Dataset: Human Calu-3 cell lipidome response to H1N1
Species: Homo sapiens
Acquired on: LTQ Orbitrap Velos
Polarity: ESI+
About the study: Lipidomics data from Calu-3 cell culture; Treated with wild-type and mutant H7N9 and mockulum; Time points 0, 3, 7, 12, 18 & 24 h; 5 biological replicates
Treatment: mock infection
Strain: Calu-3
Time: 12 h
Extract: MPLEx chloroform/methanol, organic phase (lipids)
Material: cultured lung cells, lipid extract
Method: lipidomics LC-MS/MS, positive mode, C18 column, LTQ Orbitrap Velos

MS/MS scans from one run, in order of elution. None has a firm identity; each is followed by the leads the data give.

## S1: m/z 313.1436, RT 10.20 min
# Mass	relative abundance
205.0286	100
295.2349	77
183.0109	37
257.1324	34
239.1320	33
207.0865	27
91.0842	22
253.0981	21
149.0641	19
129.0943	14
Composition C19H21O4+; not identified further. A better scan would help confirm this. Some main peaks are unassigned, so the spectrum may be mixed.

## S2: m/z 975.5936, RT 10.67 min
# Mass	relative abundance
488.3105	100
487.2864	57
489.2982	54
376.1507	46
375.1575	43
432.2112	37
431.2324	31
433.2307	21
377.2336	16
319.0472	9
Best ion formula, uncertain: C58H87O8P2+. What was isolated is the M+2 isotope of that ion.

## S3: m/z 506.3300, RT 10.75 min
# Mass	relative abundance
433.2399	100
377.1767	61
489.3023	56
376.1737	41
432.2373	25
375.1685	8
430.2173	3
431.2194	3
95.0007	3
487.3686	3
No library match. Candidate ion formulas, none certain: C29H48NO4S+ (score 0.56, explains 54%). Under C29H48NO4S+: fragments: 489.3023 C29H45O4S+, 433.2399 C25H37O4S+, 377.1767 C21H29O4S+. Losses from the precursor: NH3 to 489.3023.

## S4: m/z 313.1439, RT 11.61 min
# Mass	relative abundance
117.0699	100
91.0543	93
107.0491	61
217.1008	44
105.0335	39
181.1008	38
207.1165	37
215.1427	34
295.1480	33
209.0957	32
Best ion formula, uncertain: C19H21O4+.
Peaks: 91.0543: C7H7+; 105.0335: C7H5O+; 107.0491: C7H7O+; 117.0699: C9H9+ (C10H12O4 lost); 181.1008: C14H13+ (C5H8O4 lost); 207.1165: C16H15+ (C3H6O4 lost); 209.0957: C15H13O+ (C4H8O3 lost); 215.1427: C15H19O+ (C4H2O3 lost); 217.1008: C17H13+ (C2H8O4 lost)

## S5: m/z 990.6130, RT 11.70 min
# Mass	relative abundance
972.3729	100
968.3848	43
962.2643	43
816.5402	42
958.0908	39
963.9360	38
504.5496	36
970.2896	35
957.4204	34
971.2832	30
Best ion formula, uncertain: C58H90NO8P2+. Another ion of the same compound would help confirm this. Some main peaks are unassigned, so the spectrum may be mixed.

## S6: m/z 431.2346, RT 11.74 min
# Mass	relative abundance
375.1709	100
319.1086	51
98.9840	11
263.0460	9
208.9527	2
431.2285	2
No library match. Candidate ion formulas, none certain: C25H36O4P+ (score 0.70, explains 94%). If right, neutral C25H35O4P, [M+H]+. Under C25H36O4P+: fragment formulas: 375.1709 C21H28O4P+, 319.1086 C17H20O4P+, 263.0460 C13H12O4P+, 98.9840 H4O4P+. Losses from the precursor: C4H8 to 375.1709.

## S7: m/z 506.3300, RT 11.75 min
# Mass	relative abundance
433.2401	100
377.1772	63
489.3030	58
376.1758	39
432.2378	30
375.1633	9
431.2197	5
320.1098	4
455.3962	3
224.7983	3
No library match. Candidate ion formulas, none certain: C29H48NO4S+ (score 0.55, explains 53%); C32H45ClN3+ (score 0.10, explains 53%). Under C29H48NO4S+: fragment formulas: 489.3030 C29H45O4S+, 433.2401 C25H37O4S+, 377.1772 C21H29O4S+. Losses from the precursor: NH3 to 489.3030.

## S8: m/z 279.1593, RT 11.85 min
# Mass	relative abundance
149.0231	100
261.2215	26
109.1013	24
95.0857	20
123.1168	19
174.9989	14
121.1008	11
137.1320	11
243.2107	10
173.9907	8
Likely formula C16H22O4 ([M+H]+, ion C16H23O4+). Likely class: Benzene and substituted derivatives. A better scan would help confirm this.
Structure candidates for C16H22O4 [M+H]+, most likely first: Dibutyl phthalate, CCCCOC(=O)c1ccccc1C(=O)OCCCC (0.30); Diisobutyl phthalate, CC(C)COC(=O)c1ccccc1C(=O)OCC(C)C (0.09); MEHP, CCCCC(CC)COC(=O)c1ccccc1C(=O)O (0.04); none of these (0.57)
Peaks: 95.0857: C7H11+ (C9H12O4 lost); 109.1013: C8H13+ (C8H10O4 lost); 121.1008: C9H13+ (C7H10O4 lost); 123.1168: C9H15+ (C7H8O4 lost); 137.1320: C10H17+ (C6H6O4 lost); 149.0231: C8H5O3+ (C8H18O lost)

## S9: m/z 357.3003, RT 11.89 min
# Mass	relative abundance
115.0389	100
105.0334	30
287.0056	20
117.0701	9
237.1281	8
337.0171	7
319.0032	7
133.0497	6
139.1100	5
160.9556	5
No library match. Candidate ion formulas, none certain: C21H41O4+ (score 0.49, explains 41%). Low-mass fragments fit 117.0701 C9H9+, 115.0389 C5H7O3+.

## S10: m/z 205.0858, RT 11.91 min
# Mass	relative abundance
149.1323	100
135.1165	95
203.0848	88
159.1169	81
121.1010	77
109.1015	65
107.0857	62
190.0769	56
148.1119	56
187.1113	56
Best ion formula, uncertain: C12H13O3+. This spectrum alone may not be enough to confirm it.

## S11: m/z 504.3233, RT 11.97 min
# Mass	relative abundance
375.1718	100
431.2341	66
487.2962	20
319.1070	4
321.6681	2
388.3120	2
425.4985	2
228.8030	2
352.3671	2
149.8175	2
Best ion formula, uncertain: C29H47NO4P+.
Structure candidates for C29H43O4P [M+NH4]+, most likely first: CC(C)(C)c1cc2c(c(C(C)(C)C)c1)OP(=O)(O)Oc1c(cc(C(C)(C)C)cc1C(C)(C)C)C2 (0.38); none of these (0.62)
Peaks: 375.1718: C21H28O4P+ (C8H19N lost); 431.2341: C25H36O4P+ (C4H11N lost); 487.2962: C29H44O4P+ (NH3 lost)

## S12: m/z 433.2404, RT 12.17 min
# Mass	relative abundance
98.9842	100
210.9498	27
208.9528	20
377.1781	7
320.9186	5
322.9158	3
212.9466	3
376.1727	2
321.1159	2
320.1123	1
Best ion formula, uncertain: C28H34ClN2+. A better scan would help confirm this. Some main peaks are unassigned, so the spectrum may be mixed.

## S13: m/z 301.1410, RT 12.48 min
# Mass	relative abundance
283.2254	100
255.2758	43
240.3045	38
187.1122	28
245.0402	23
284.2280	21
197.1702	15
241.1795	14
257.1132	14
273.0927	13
Best ion formula, uncertain: C16H22NaO4+.

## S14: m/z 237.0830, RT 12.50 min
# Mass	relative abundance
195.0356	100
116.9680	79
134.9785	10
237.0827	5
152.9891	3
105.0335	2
Probably not a sample metabolite as such: calcium adduct ion, CaC8H21O3S+.

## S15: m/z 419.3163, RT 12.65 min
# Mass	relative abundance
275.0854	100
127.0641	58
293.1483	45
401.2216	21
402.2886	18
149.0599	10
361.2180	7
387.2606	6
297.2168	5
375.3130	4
Best ion formula, uncertain: C26H43O4+. A better scan would help confirm this. Some main peaks are unassigned, so the spectrum may be mixed.

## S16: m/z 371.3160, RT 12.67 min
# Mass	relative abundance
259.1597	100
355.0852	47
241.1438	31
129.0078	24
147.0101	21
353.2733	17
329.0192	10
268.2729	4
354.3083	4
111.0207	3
Composition C22H43O4+; not identified further. A better scan would help confirm this. Some main peaks are unassigned, so the spectrum may be mixed.

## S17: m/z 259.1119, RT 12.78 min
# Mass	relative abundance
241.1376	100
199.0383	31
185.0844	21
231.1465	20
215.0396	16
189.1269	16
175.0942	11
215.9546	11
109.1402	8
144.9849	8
Composition C19H15O+; not identified further. A better scan would help confirm this. Some main peaks are unassigned, so the spectrum may be mixed.

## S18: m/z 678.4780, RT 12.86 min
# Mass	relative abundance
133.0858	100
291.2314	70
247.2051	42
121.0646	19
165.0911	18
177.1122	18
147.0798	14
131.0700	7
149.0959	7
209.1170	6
[M+NH4]+ of C35H64O11; a weak lead is CCCCCCCCCc1ccc(OCCOCCOCCOCCOCCOCCOCCOCCOCCOCCO)cc1 or something close to it. Likely class: Phenol ethers.
Structure candidates for C35H64O11 [M+NH4]+, most likely first: CCCCCCCCCc1ccc(OCCOCCOCCOCCOCCOCCOCCOCCOCCOCCO)cc1 (0.18); CC(C)CC(C)CC(C)c1ccc(OCCOCCOCCOCCOCCOCCOCCOCCOCCOCCO)cc1 (0.06); CCC(C)CCC(CC)c1ccc(OCCOCCOCCOCCOCCOCCOCCOCCOCCOCCO)cc1 (0.06); CCCCCCC(C)(C)c1ccc(OCCOCCOCCOCCOCCOCCOCCOCCOCCOCCO)cc1 (0.04); CC(C)CCCCCCc1ccc(OCCOCCOCCOCCOCCOCCOCCOCCOCCOCCO)cc1 (0.03); none of these (0.63)
Peaks: 121.0646: C8H9O+; 131.0700: C6H11O3+; 133.0858: C6H13O3+; 147.0798: C10H11O+; 149.0959: C10H13O+; 165.0911: C10H13O2+; 177.1122: C8H17O4+; 209.1170: C12H17O3+; 247.2051: C17H27O+; 291.2314: C19H31O2+

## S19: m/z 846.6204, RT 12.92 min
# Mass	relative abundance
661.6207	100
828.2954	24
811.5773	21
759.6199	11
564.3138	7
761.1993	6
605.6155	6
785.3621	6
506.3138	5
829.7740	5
Best ion formula, uncertain: C46H89NO10P+.

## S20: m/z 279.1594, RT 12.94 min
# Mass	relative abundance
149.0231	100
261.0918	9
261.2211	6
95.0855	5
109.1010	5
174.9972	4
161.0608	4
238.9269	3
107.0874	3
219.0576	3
Likely formula C16H22O4 ([M+H]+, ion C16H23O4+). Likely class: Benzene and substituted derivatives. A better scan would help confirm this.
Structure candidates for C16H22O4 [M+H]+, most likely first: Dibutyl phthalate, CCCCOC(=O)c1ccccc1C(=O)OCCCC (0.25); Octyl hydrogen phthalate, CCCCCCCCOC(=O)c1ccccc1C(=O)O (0.07); Diisobutyl phthalate, CC(C)COC(=O)c1ccccc1C(=O)OCC(C)C (0.06); none of these (0.62)
Peaks: 95.0855: C7H11+ (C9H12O4 lost); 109.1010: C8H13+ (C8H10O4 lost); 149.0231: C8H5O3+ (C8H18O lost)

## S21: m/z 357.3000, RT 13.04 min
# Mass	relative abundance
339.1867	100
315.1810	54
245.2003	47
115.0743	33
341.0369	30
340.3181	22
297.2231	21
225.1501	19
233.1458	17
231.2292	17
Composition C21H41O4+; not identified further. A better scan would help confirm this.

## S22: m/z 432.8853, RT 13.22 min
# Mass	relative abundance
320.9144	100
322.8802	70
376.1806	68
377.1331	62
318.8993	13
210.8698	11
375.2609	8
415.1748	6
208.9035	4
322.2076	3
Likely inorganic or metal-containing ion. A better scan would help confirm this.

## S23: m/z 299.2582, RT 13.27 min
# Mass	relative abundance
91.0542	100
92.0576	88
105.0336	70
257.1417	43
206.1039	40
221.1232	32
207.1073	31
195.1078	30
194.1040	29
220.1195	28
Best ion formula, uncertain: C18H35O3+. Another ion of the same compound would help confirm this.

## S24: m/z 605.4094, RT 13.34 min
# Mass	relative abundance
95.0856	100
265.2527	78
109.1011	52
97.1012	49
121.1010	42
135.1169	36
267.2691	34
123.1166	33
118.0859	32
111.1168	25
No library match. Formula: undetermined. Low-mass fragments fit 135.1169 C10H15+, 123.1166 C9H15+, 121.1010 C9H13+, 118.0859 C5H12NO2+, 111.1168 C8H15+, 109.1011 C8H13+, 97.1012 C7H13+, 95.0856 C7H11+.

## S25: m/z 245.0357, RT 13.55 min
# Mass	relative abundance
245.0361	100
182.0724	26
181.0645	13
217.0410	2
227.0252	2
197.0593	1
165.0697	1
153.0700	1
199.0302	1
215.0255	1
Best ion formula, uncertain: C14H10ClO2+.
Peaks: 181.0645: C13H9O+ (CHClO lost); 182.0724: C13H10O+•; 197.0593: C13H9O2+ (CHCl lost); 217.0410: C13H10ClO+ (CO lost); 227.0252: C14H8ClO+ (H2O lost); 245.0361: precursor

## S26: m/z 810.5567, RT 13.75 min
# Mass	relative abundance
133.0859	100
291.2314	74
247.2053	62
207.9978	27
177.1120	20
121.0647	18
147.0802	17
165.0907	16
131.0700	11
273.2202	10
[M+NH4]+ of C41H76O14; a weak lead is CCCCCCCCCc1ccc(OCCOCCOCCOCCOCCOCCOCCOCCOCCOCCOCCOCCOCCO)cc1 or something close to it. Likely class: Phenol ethers.
Structure candidates for C41H76O14 [M+NH4]+, most likely first: CCCCCCCCCc1ccc(OCCOCCOCCOCCOCCOCCOCCOCCOCCOCCOCCOCCOCCO)cc1 (0.38); CCC(C)CCC(CC)c1ccc(OCCOCCOCCOCCOCCOCCOCCOCCOCCOCCOCCOCCOCCO)cc1 (0.06); CCCCCCC(C)(C)c1ccc(OCCOCCOCCOCCOCCOCCOCCOCCOCCOCCOCCOCCOCCO)cc1 (0.05); CCCCCC(C)(CC)c1ccc(OCCOCCOCCOCCOCCOCCOCCOCCOCCOCCOCCOCCOCCO)cc1 (0.04); none of these (0.47)
Peaks: 121.0647: C8H9O+; 131.0700: C6H11O3+; 133.0859: C6H13O3+; 147.0802: C10H11O+; 165.0907: C10H13O2+; 177.1120: C8H17O4+; 247.2053: C17H27O+; 273.2202: C19H29O+; 291.2314: C19H31O2+

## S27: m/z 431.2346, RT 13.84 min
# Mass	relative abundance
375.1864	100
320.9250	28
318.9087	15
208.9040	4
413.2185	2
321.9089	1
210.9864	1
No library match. Candidate ion formulas, none certain: C25H36O4P+ (score 0.09, explains 40%).

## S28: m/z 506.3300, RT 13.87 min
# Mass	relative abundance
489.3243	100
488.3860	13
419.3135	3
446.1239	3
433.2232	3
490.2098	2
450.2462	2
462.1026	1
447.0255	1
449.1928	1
Best ion formula, uncertain: C29H47NO4P+. What was isolated is the M+2 isotope of that ion.

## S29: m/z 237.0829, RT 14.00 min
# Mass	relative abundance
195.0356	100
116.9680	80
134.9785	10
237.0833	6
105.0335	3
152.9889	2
Probably not a sample metabolite as such: calcium adduct ion, CaC8H21O3S+.

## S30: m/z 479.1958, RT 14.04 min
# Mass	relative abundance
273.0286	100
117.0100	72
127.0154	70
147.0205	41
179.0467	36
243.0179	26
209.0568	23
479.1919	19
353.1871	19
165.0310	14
Likely formula C21H36O8P2 ([M+H]+, ion C21H37O8P2+).
Structure candidates for C21H36O8P2 [M+H]+, most likely first: COP(=O)(OC)OCC1(CO)COP(Oc2ccc(C(C)(C)C)cc2C(C)(C)C)OC1 (in silico) (0.13); none of these (0.87)
Peaks: 127.0154: C2H8O4P+; 147.0205: C5H8O3P+; 165.0310: C5H10O4P+; 179.0467: C6H12O4P+; 209.0568: C7H14O5P+; 243.0179: C6H13O6P2+; 273.0286: C7H15O7P2+; 353.1871: C19H30O4P+ (C2H7O4P lost); 479.1919: precursor

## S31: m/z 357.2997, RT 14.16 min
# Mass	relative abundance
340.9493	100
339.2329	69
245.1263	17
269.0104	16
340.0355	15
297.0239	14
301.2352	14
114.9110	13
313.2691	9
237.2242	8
Composition C21H41O4+; not identified further. A better scan would help confirm this. Some main peaks are unassigned, so the spectrum may be mixed.

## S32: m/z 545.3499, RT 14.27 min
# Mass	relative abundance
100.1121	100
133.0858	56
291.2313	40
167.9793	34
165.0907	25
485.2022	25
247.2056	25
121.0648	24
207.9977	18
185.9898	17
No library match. Formula: undetermined. Low-mass fragments fit 133.0858 C6H13O3+, 121.0648 C8H9O+, 100.1121 C6H14N+.

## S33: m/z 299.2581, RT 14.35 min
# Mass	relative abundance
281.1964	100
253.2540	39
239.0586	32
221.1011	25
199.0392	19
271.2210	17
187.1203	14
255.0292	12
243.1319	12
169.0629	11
Best ion formula, uncertain: C18H35O3+. Some main peaks are unassigned, so the spectrum may be mixed.

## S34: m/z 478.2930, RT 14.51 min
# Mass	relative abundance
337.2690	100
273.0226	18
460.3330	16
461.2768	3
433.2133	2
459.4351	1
Best ion formula, uncertain: C23H45NO7P+.
